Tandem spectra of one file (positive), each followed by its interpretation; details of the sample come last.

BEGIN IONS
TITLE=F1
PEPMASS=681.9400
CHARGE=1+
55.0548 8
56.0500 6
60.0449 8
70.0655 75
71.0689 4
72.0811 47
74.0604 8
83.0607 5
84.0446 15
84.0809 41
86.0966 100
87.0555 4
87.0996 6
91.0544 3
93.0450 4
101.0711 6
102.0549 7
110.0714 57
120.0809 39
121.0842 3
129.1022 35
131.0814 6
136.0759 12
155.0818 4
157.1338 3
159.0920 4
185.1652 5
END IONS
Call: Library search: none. No formula scored well. By mass alone: 136.0759 C8H10NO+, 131.0814 C5H11N2O2+, 129.1022 C6H13N2O+, 120.0809 C8H10N+, 110.0714 C5H8N3+, 102.0549 C4H8NO2+, 101.0711 C4H9N2O+, 86.0966 C5H12N+, 84.0809 C5H10N+, 84.0446 C4H6NO+, 74.0604 C3H8NO+, 72.0811 C4H10N+, 70.0655 C4H8N+, 60.0449 C2H6NO+, 56.0500 C3H6N+, 55.0548 C4H7+. Retention 4.7 min.

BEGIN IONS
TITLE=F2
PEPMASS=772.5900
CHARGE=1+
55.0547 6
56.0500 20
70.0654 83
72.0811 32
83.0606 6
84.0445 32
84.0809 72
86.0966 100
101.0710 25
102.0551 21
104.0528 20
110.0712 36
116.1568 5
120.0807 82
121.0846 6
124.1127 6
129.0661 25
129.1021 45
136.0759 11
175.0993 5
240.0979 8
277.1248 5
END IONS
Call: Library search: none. No formula scored well. By mass alone: 136.0759 C8H10NO+, 129.1021 C6H13N2O+, 129.0661 C5H9N2O2+, 124.1127 C8H14N+, 120.0807 C8H10N+, 110.0712 C5H8N3+, 102.0551 C4H8NO2+, 101.0710 C4H9N2O+, 86.0966 C5H12N+, 84.0809 C5H10N+, 84.0445 C4H6NO+, 83.0606 C4H7N2+, 72.0811 C4H10N+, 70.0654 C4H8N+, 56.0500 C3H6N+, 55.0547 C4H7+. Retention 4.0 min.

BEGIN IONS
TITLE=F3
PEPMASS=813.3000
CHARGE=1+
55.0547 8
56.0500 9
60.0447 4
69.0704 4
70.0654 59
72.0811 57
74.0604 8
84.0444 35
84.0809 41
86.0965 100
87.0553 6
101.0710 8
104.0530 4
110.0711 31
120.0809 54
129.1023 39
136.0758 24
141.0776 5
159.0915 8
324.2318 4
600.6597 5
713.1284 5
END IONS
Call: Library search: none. No formula scored well. By mass alone: 159.0915 C10H11N2+, 136.0758 C8H10NO+, 129.1023 C6H13N2O+, 120.0809 C8H10N+, 110.0711 C5H8N3+, 101.0710 C4H9N2O+, 87.0553 C3H7N2O+, 86.0965 C5H12N+, 84.0809 C5H10N+, 84.0444 C4H6NO+, 74.0604 C3H8NO+, 72.0811 C4H10N+, 70.0654 C4H8N+, 56.0500 C3H6N+, 55.0547 C4H7+. Retention 5.1 min.

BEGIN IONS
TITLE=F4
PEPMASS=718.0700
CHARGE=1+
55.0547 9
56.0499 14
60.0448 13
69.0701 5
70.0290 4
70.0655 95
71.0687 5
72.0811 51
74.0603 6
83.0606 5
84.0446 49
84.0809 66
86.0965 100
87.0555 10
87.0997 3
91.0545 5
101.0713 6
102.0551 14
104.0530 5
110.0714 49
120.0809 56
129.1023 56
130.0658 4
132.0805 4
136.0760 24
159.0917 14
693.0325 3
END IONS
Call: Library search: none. No formula scored well. By mass alone: 159.0917 C10H11N2+, 136.0760 C8H10NO+, 129.1023 C6H13N2O+, 120.0809 C8H10N+, 110.0714 C5H8N3+, 102.0551 C4H8NO2+, 101.0713 C4H9N2O+, 87.0555 C3H7N2O+, 86.0965 C5H12N+, 84.0809 C5H10N+, 84.0446 C4H6NO+, 74.0603 C3H8NO+, 72.0811 C4H10N+, 70.0655 C4H8N+, 60.0448 C2H6NO+, 56.0499 C3H6N+, 55.0547 C4H7+. Retention 4.5 min.

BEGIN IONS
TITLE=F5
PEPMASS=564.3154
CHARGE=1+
56.0499 6 C3H6N+
70.0656 47 C4H8N+
72.0811 22 C4H10N+
84.0447 9 C4H6NO+
84.0809 9 C5H10N+
86.0965 47 C5H12N+
104.0530 8
109.0764 5 C6H9N2+
110.0713 12 C5H8N3+
124.0870 100 C6H10N3+
129.1023 29 C6H13N2O+
136.0759 6 C8H10NO+
141.1023 6 C7H13N2O+
181.1086 22 C8H13N4O+
184.0733 25 C9H12O4+•
209.1033 50 C9H13N4O2+
209.2540 6
237.0993 6
263.1132 7
281.1259 10
337.1006 5
338.1428 18 C9H20N7O7+
366.1415 9 C15H20N5O6+
388.4193 7
394.2101 11
423.2346 10 C19H31N6O5+
451.2308 59 C20H31N6O6+
536.3187 9 C25H42N7O6+
564.3156 10 C26H42N7O7+ precursor
END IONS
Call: Best ion formula, uncertain: C26H42N7O7+. Another ion of the same compound would help confirm this. Retention 2.2 min.

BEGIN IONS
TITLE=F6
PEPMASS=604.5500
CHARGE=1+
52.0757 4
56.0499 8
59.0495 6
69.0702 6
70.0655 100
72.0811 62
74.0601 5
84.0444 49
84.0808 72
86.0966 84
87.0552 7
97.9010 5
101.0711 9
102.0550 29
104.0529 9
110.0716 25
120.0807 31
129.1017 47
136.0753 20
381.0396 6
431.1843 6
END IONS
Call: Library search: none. Formula candidates: C35H74NO6+ 0.61. Under C35H74NO6+: main product ions: 69.0702 C5H9+, 59.0495 C3H7O+. Retention 4.0 min.

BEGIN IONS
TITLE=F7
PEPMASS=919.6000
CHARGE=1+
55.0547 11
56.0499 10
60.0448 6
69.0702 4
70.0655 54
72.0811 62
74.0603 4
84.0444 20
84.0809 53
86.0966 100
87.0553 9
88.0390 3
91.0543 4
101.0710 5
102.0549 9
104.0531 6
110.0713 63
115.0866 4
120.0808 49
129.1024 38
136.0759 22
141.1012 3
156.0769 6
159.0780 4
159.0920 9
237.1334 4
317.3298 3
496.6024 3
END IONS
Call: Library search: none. No formula scored well. By mass alone: 159.0920 C10H11N2+, 156.0769 C6H10N3O2+, 136.0759 C8H10NO+, 129.1024 C6H13N2O+, 120.0808 C8H10N+, 110.0713 C5H8N3+, 102.0549 C4H8NO2+, 87.0553 C3H7N2O+, 86.0966 C5H12N+, 84.0809 C5H10N+, 84.0444 C4H6NO+, 72.0811 C4H10N+, 70.0655 C4H8N+, 60.0448 C2H6NO+, 56.0499 C3H6N+, 55.0547 C4H7+. Retention 5.0 min.

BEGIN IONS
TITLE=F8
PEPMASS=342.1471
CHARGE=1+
55.0548 6 C4H7+
56.0502 5 C3H6N+
60.0449 4
69.0704 5 C5H9+
70.0655 58 C4H8N+
72.0811 60 C4H10N+
74.0603 5 C3H8NO+
84.0447 28 C4H6NO+
84.0810 49 C5H10N+
86.0965 100 C5H12N+
87.0554 4
88.0396 4
102.0550 15 C4H8NO2+
110.0714 37 C5H8N3+
116.0705 4 C5H10NO2+
118.0865 3
120.0809 9 C8H10N+
124.0870 6 C6H10N3+
129.1027 26 C6H13N2O+
130.0864 8 C6H12NO2+
141.1027 4
147.1130 3
232.0406 3
296.3141 4
342.1462 68 C13H25N3NaO4S+ precursor
END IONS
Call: Ion C13H25N3NaO4S+, likely [M+Na]+ of C13H25N3O4S; structure open. Another ion of the same compound would help confirm this. Retention 2.3 min.

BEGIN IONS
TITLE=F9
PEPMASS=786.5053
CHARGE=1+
86.0965 13 C5H12N+
120.9662 8
164.0085 10 C2H8NNaO4P+
184.0733 100
END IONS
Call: Best ion formula, uncertain: C43H74NNaO8P+. Class: Glycerophospholipids. Retention 8.4 min.

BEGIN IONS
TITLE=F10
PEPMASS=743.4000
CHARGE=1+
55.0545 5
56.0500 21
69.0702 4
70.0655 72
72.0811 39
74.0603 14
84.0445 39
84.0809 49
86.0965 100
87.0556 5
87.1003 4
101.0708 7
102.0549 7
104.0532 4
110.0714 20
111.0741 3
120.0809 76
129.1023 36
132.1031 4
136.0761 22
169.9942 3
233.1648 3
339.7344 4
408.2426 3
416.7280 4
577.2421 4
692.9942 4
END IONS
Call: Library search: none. No formula scored well. By mass alone: 136.0761 C8H10NO+, 129.1023 C6H13N2O+, 120.0809 C8H10N+, 110.0714 C5H8N3+, 102.0549 C4H8NO2+, 101.0708 C4H9N2O+, 86.0965 C5H12N+, 84.0809 C5H10N+, 84.0445 C4H6NO+, 74.0603 C3H8NO+, 72.0811 C4H10N+, 70.0655 C4H8N+, 56.0500 C3H6N+. Retention 4.3 min.

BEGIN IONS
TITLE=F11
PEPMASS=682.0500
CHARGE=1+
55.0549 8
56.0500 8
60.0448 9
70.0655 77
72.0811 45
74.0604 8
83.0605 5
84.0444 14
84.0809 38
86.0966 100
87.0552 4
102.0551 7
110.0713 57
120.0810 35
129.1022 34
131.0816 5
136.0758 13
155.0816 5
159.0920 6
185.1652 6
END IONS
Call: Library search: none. No formula scored well. By mass alone: 159.0920 C10H11N2+, 136.0758 C8H10NO+, 131.0816 C5H11N2O2+, 129.1022 C6H13N2O+, 120.0810 C8H10N+, 110.0713 C5H8N3+, 102.0551 C4H8NO2+, 86.0966 C5H12N+, 84.0809 C5H10N+, 84.0444 C4H6NO+, 83.0605 C4H7N2+, 74.0604 C3H8NO+, 72.0811 C4H10N+, 70.0655 C4H8N+, 60.0448 C2H6NO+, 56.0500 C3H6N+, 55.0549 C4H7+. Retention 4.8 min.

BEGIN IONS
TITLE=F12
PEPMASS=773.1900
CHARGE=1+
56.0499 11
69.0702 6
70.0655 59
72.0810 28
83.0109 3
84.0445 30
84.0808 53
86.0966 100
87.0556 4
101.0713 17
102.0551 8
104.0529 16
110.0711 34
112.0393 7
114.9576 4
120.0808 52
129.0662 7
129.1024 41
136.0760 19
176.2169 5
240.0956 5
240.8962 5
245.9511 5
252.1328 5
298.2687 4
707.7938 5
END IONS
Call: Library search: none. No formula scored well. By mass alone: 136.0760 C8H10NO+, 129.1024 C6H13N2O+, 129.0662 C5H9N2O2+, 120.0808 C8H10N+, 112.0393 C5H6NO2+, 110.0711 C5H8N3+, 102.0551 C4H8NO2+, 101.0713 C4H9N2O+, 86.0966 C5H12N+, 84.0808 C5H10N+, 84.0445 C4H6NO+, 72.0810 C4H10N+, 70.0655 C4H8N+, 69.0702 C5H9+, 56.0499 C3H6N+. Retention 3.9 min.

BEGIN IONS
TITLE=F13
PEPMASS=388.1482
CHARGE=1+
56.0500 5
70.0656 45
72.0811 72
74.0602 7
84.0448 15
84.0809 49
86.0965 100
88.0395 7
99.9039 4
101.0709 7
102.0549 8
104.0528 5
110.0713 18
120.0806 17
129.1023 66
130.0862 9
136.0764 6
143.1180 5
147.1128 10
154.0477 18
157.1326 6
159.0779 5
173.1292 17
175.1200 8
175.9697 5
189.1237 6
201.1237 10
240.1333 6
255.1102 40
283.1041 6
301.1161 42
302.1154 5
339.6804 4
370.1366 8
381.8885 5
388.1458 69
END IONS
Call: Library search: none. Formula candidates: C17H23N3NaO6+ 0.28; C13H27ClN3O8+ 0.08. By mass alone: 147.1128 C6H15N2O2+, 136.0764 C8H10NO+, 130.0862 C6H12NO2+, 129.1023 C6H13N2O+, 120.0806 C8H10N+, 110.0713 C5H8N3+, 102.0549 C4H8NO2+, 101.0709 C4H9N2O+, 88.0395 C3H6NO2+, 86.0965 C5H12N+, 84.0809 C5H10N+, 84.0448 C4H6NO+, 74.0602 C3H8NO+, 72.0811 C4H10N+, 70.0656 C4H8N+, 56.0500 C3H6N+. Retention 2.2 min.

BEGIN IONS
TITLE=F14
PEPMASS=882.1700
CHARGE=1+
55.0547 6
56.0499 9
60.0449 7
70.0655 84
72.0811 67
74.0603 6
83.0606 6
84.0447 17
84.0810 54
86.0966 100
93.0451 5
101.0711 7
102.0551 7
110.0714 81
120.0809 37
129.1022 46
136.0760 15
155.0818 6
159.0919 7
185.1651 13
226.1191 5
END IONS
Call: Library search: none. No formula scored well. By mass alone: 159.0919 C10H11N2+, 155.0818 C7H11N2O2+, 136.0760 C8H10NO+, 129.1022 C6H13N2O+, 120.0809 C8H10N+, 110.0714 C5H8N3+, 102.0551 C4H8NO2+, 101.0711 C4H9N2O+, 86.0966 C5H12N+, 84.0810 C5H10N+, 84.0447 C4H6NO+, 83.0606 C4H7N2+, 74.0603 C3H8NO+, 72.0811 C4H10N+, 70.0655 C4H8N+, 60.0449 C2H6NO+, 56.0499 C3H6N+, 55.0547 C4H7+. Retention 4.7 min.

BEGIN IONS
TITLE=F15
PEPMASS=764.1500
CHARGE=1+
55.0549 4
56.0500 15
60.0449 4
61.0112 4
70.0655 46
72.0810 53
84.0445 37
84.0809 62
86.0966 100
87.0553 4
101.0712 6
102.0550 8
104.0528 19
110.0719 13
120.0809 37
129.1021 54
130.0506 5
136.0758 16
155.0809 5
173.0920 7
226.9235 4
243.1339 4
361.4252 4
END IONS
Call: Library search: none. No formula scored well. By mass alone: 173.0920 C7H13N2O3+, 136.0758 C8H10NO+, 129.1021 C6H13N2O+, 120.0809 C8H10N+, 102.0550 C4H8NO2+, 101.0712 C4H9N2O+, 86.0966 C5H12N+, 84.0809 C5H10N+, 84.0445 C4H6NO+, 72.0810 C4H10N+, 70.0655 C4H8N+, 56.0500 C3H6N+. Retention 3.9 min.

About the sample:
Organism or sample type: Mus musculus
Instrument: Q Exactive
Study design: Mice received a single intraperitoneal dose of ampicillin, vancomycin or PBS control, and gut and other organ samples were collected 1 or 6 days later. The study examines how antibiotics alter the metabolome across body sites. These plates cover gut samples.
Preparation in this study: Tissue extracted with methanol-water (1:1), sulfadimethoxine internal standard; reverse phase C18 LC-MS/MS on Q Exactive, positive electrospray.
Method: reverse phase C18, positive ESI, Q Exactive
Extract: methanol-water (1:1)
Dataset: ABX 3D Mouse Plates 1-16
Tags: 3DMouse
Repository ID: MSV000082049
